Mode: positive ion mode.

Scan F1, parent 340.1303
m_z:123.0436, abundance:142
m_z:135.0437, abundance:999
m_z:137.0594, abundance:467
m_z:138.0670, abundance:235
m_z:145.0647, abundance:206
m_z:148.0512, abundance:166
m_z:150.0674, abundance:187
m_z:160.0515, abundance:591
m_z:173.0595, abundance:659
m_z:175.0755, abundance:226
Ranked ion formulas (unconfirmed): C16H23NO5P+ (93% of fragment height). Fragments with one fitting formula: 123.0436 C7H7O2+. Retention time: 465 s.

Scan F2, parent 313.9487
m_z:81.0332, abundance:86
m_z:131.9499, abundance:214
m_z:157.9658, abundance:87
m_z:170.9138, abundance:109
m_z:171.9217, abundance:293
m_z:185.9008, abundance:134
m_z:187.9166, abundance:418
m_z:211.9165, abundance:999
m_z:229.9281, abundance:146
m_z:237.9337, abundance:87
Likely inorganic or metal-containing ion. Confidence 0.80. Retention time: 463 s.

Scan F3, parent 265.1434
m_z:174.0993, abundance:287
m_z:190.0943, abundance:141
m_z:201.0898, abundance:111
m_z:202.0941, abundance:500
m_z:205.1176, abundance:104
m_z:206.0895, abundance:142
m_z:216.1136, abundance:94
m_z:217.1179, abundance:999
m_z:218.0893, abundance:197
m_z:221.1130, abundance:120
Tentative composition C15H21O4+. Much of the strong signal is not assigned to this ion. Retention time: 477 s.

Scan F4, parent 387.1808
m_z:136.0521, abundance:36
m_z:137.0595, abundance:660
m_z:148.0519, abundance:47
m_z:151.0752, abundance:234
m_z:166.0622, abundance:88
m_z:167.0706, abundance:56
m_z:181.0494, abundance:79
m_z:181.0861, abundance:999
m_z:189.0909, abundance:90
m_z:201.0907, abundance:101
Main product ions: 181.0861 C10H13O3+, 137.0595 C8H9O2+. Likely formula C22H26O6 ([M+H]+, ion C22H27O6+). Confidence 0.76. Retention time: 397 s.

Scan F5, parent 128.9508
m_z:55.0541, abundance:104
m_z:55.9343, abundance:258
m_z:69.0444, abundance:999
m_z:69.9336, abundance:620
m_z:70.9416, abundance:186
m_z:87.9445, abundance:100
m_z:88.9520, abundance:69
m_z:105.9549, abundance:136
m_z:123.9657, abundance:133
Not annotated. Retention time: 389 s.

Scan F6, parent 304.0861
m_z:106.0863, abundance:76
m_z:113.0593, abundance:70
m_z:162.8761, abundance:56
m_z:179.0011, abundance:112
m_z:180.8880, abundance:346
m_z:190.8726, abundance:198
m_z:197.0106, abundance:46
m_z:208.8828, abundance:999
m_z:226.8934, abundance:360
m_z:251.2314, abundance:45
Fragments with one fitting formula: 113.0593 C6H9O2+, 106.0863 C4H12NO2+. Retention time: 469 s.

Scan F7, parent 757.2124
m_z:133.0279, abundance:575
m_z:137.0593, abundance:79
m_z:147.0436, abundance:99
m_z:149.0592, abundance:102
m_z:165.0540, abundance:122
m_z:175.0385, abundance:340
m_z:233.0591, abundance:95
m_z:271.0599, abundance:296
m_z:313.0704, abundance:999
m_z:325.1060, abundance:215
Ranked ion formulas (unconfirmed): C40H37O15+ (94% of fragment height); C32H41N2O17S+ (97% of fragment height). If right, neutral C40H36O15, [M+H]+. Assuming C40H37O15+: main product ions: 313.0704 C17H13O6+, 175.0385 C10H7O3+, 133.0279 C8H5O2+. Retention time: 370 s.

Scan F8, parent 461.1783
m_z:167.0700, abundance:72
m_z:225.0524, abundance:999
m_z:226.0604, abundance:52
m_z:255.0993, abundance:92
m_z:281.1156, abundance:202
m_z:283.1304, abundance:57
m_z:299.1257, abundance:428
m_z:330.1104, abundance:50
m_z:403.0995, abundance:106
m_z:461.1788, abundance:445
Fragments with one fitting formula: 167.0700 C9H11O3+. Retention time: 382 s.

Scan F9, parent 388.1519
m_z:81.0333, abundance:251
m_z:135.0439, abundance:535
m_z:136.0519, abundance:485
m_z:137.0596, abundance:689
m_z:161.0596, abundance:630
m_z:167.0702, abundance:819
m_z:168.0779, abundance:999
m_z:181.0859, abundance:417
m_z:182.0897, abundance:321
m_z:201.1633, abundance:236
Ranked ion formulas (unconfirmed): C17H27NO7P+ (95% of fragment height). Fragments with one fitting formula: 167.0702 C9H11O3+, 137.0596 C8H9O2+, 81.0333 C5H5O+. Retention time: 452 s.

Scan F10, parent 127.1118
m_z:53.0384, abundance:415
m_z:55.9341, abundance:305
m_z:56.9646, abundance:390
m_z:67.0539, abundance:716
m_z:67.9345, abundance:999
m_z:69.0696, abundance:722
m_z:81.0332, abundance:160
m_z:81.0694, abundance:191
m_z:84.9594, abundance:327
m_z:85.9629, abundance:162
Ion formula C8H15O+; adduct and structure open. This ion alone may not settle the call. Retention time: 443 s.

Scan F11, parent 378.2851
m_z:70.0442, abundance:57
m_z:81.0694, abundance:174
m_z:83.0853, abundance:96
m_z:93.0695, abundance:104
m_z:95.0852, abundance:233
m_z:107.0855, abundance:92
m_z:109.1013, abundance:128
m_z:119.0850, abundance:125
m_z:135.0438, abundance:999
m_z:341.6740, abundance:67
Tentative composition C19H40NO6+. This scan alone may not settle the call. Confidence 0.77. Retention time: 461 s.

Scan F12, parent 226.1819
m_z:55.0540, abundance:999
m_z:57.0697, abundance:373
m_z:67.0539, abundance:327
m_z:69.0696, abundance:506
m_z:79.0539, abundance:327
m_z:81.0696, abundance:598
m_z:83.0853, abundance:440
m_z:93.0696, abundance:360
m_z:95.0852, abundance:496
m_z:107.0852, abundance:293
Fragments with one fitting formula: 83.0853 C6H11+, 79.0539 C6H7+, 57.0697 C4H9+, 55.0540 C4H7+. Retention time: 451 s.

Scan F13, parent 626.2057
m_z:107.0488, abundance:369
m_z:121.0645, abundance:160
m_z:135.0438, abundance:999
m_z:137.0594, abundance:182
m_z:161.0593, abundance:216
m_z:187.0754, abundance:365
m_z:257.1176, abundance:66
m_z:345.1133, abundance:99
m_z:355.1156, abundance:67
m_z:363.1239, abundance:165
Tentative composition C26H37NNaO15+. This ion alone may not settle the call. Confidence 0.66. Retention time: 415 s.

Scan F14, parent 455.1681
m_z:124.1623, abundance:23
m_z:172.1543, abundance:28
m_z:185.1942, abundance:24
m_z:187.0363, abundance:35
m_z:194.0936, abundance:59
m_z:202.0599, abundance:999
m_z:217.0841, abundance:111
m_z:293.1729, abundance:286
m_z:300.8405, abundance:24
No confident match or formula. Retention time: 422 s.

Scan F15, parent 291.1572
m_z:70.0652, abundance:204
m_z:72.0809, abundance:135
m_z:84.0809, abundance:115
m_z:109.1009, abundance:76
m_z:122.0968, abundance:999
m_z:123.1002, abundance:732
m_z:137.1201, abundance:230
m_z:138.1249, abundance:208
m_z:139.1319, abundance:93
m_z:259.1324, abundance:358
Fragments with one fitting formula: 109.1009 C8H13+, 84.0809 C5H10N+, 72.0809 C4H10N+, 70.0652 C4H8N+. Retention time: 419 s.

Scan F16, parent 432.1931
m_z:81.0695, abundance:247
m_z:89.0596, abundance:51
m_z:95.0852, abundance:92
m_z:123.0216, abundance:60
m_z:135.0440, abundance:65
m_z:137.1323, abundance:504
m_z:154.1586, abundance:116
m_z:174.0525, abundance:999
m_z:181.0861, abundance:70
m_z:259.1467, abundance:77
Ranked ion formulas (unconfirmed): C20H31N3NaO4S+ (89% of fragment height). Fragments with one fitting formula: 154.1586 C10H20N+, 137.1323 C10H17+, 95.0852 C7H11+, 89.0596 C4H9O2+, 81.0695 C6H9+. Retention time: 476 s.

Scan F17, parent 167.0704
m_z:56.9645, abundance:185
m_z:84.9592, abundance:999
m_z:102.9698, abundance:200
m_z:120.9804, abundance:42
Tentative composition C9H11O3+. Possibly formed in the source. Much of the strong signal is not assigned to this ion. Retention time: 475 s.

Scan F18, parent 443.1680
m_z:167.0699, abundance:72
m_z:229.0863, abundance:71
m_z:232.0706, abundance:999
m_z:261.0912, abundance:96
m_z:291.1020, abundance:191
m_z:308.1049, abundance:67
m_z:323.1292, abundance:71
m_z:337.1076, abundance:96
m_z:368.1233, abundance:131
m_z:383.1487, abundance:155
Assigned ions: 383.1487 C22H23O6+, 167.0699 C9H11O3+. Tentative composition C22H28NaO8+. Confidence 0.87. Retention time: 390 s.

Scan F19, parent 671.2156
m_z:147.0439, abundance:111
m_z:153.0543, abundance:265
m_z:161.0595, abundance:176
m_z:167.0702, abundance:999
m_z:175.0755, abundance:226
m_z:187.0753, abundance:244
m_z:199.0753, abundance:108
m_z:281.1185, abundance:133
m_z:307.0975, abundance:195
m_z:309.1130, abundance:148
Fragments with one fitting formula: 167.0702 C9H11O3+, 153.0543 C8H9O3+. Retention time: 376 s.

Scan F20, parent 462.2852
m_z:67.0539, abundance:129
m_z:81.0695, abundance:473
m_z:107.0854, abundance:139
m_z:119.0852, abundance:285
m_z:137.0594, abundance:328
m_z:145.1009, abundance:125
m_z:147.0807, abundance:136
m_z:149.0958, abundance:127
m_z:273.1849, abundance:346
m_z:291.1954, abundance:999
Main product ions: 291.1954 C18H27O3+, 81.0695 C6H9+. Likely formula C26H36O6 ([M+NH4]+, ion C26H40NO6+). Confidence 0.74. Retention time: 447 s.

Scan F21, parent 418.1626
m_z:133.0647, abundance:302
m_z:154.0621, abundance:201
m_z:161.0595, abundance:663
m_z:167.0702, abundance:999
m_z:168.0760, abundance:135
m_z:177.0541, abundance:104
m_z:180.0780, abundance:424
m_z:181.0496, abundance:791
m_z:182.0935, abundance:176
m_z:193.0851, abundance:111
Ranked ion formulas (unconfirmed): C18H29NO8P+ (96% of fragment height); C23H25NNaO5+ (96% of fragment height); C19H29ClNO7+ (96% of fragment height). Fragments with one fitting formula: 167.0702 C9H11O3+. Retention time: 394 s.

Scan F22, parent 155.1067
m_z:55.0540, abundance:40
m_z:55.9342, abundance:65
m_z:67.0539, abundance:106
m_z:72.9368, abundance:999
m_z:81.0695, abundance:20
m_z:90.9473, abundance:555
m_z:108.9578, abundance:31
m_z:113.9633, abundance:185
Likely formula C9H14O2 ([M+H]+, ion C9H15O2+). Much of the strong signal is not assigned to this ion. Retention time: 405 s.

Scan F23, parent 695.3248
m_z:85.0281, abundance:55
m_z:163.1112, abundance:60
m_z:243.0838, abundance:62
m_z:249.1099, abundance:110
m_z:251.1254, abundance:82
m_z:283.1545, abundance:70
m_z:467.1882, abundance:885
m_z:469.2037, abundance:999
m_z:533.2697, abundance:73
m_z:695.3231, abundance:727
Assigned ions: 533.2697 C27H42NaO9+, 251.1254 C12H20NaO4+, 249.1099 C12H18NaO4+, 243.0838 C9H16NaO6+. Tentative composition C33H52NaO14+. Confidence 0.51. Retention time: 471 s.

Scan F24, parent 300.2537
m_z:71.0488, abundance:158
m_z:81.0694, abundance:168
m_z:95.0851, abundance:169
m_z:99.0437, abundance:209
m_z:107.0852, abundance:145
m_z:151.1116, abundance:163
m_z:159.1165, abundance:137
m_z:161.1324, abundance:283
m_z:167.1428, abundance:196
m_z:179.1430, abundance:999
Fragment formulas: 161.1324 C12H17+, 99.0437 C5H7O2+. Tentative composition C17H34NO3+. Confidence 0.53. Retention time: 417 s.

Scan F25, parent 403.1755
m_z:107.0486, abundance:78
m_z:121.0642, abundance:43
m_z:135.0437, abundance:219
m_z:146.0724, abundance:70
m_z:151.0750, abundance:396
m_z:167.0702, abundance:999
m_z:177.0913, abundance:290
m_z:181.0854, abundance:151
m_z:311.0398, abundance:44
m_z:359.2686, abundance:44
Fragment formulas: 181.0854 C10H13O3+, 177.0913 C11H13O2+, 167.0702 C9H11O3+, 151.0750 C9H11O2+, 135.0437 C8H7O2+, 107.0486 C7H7O+. [M+H]+ of C22H26O7; a weak lead is COc1ccc(CC2COC(=O)C2Cc2cc(OC)c(O)c(OC)c2)cc1OC or something close to it. Likely class: Furanoid lignans. Confidence 0.52. Retention time: 471 s.
Structure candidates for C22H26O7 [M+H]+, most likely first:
- COc1ccc(CC2COC(=O)C2Cc2cc(OC)c(O)c(OC)c2)cc1OC (27%)
- other (73%)

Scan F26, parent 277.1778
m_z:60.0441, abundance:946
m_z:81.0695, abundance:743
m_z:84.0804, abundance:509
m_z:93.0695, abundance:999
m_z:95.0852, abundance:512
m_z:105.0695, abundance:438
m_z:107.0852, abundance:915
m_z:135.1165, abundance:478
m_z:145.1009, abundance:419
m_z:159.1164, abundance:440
Fragments with one fitting formula: 107.0852 C8H11+, 95.0852 C7H11+, 93.0695 C7H9+, 81.0695 C6H9+, 60.0441 C2H6NO+. Retention time: 416 s.

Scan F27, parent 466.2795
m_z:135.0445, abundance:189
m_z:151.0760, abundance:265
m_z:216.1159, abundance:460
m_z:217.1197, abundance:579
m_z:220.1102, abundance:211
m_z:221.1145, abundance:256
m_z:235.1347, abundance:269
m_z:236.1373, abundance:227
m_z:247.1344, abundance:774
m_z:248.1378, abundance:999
Tentative composition C25H40NO7+. Much of the strong signal is not assigned to this ion. Retention time: 478 s.

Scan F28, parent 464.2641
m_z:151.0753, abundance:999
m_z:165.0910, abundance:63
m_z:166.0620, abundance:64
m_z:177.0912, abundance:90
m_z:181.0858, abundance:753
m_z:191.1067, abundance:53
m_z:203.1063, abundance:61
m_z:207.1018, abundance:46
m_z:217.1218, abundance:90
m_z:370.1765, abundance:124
Ranked ion formulas (unconfirmed): C25H38NO7+ (97% of fragment height). Assuming C25H38NO7+: main product ions: 217.1218 C14H17O2+, 203.1063 C13H15O2+, 181.0858 C10H13O3+, 177.0912 C11H13O2+, 165.0910 C10H13O2+, 151.0753 C9H11O2+. Retention time: 440 s.

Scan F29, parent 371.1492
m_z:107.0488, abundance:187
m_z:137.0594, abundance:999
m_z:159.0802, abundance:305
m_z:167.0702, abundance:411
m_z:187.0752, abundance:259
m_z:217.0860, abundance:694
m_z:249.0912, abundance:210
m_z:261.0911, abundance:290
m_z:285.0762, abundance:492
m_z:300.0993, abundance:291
Assigned ions: 261.0911 C18H13O2+, 217.0860 C13H13O3+, 187.0752 C12H11O2+, 167.0702 C9H11O3+, 159.0802 C11H11O+, 137.0594 C8H9O2+. [M+H-H2O]+ of C21H24O7; probably Medioresil, COc1cc(C2OCC3C(c4cc(OC)c(O)c(OC)c4)OCC23)ccc1O or a near isomer. Confidence 0.86. Retention time: 399 s.
Structure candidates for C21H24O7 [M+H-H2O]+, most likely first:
- Medioresil, COc1cc(C2OCC3C(c4cc(OC)c(O)c(OC)c4)OCC23)ccc1O (40%)
- other (60%)

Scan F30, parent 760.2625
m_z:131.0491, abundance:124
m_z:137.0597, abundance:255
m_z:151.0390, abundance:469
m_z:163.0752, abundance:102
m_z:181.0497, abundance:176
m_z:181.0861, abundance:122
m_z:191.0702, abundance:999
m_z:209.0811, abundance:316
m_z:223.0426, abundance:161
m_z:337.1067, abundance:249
Fragments with one fitting formula: 137.0597 C8H9O2+. Retention time: 381 s.

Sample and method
Organism: Piper nigrum
Method: Orbitrap ID-X, LC-MS/MS
Dataset: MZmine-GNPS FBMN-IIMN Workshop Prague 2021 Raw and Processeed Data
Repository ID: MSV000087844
